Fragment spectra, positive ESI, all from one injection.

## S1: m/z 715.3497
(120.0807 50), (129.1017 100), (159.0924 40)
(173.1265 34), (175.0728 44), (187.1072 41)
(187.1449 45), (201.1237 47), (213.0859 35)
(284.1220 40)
No annotation. Eluted at 5.2 min.

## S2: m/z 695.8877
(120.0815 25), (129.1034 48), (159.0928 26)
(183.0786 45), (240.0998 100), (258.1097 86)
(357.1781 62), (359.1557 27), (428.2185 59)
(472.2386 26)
No annotation. Eluted at 5.2 min.

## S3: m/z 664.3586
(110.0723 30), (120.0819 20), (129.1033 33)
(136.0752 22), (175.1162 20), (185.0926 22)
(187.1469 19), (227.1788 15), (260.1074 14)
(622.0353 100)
No annotation. Eluted at 5.2 min.

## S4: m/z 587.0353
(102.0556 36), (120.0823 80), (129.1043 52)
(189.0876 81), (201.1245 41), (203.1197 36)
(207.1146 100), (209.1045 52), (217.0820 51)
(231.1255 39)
By mass alone: 102.0556 C4H8NO2+. Eluted at 5.2 min.

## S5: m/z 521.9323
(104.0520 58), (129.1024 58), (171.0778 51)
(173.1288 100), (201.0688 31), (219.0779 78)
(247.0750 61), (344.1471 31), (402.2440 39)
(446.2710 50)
No annotation. Eluted at 5.0 min.

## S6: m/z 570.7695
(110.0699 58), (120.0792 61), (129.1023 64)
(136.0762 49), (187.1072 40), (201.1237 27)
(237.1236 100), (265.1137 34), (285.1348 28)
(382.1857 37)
By mass alone: 136.0762 C8H10NO+. Eluted at 5.0 min.

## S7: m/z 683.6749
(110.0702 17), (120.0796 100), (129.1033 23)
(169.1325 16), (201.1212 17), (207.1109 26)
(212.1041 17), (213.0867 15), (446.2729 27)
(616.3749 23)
No confident match or formula. Eluted at 5.0 min.

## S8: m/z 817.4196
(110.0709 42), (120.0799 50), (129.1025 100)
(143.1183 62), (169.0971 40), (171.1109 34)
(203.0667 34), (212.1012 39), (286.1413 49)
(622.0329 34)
By mass alone: 143.1183 C7H15N2O+. Eluted at 5.2 min.

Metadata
Source: Homo sapiens
Mass spectrometer: maXis
Material: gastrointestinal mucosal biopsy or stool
Method: aqueous extract, maXis
Title: Human dataset
Keywords: Human, Gastrointestinal tract
Accession: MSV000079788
